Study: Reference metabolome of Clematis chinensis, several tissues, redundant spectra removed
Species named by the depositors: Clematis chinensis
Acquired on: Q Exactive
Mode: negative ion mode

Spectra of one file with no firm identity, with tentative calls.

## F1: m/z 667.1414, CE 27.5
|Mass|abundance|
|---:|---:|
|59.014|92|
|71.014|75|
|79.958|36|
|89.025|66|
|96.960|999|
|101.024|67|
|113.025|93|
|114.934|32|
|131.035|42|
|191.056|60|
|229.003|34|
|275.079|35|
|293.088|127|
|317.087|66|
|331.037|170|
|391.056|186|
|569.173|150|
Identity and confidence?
Low-mass fragments fit 113.025 C5H5O3-, 101.024 C4H5O3-, 89.025 C3H5O3-, 71.014 C3H3O2-, 59.014 C2H3O2-.

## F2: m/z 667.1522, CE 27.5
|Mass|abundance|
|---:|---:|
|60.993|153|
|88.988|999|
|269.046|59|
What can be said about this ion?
Best ion formula, uncertain: C29H31O18-. Confidence 0.51.
Peak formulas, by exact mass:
  m/z 269.046 C15H9O5-
  m/z 88.988 C2HO4-
  m/z 60.993 CHO3-

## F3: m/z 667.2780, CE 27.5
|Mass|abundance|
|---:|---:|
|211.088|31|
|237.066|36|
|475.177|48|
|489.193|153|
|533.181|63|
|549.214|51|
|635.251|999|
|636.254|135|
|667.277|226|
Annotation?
Best ion formula, uncertain: C37H39N4O8-. Confidence 0.51.
Peak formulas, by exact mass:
  m/z 667.277 C37H39N4O8- precursor
  m/z 635.251 C36H35N4O7- (loss of CH4O)
  m/z 549.214 C32H29N4O5-
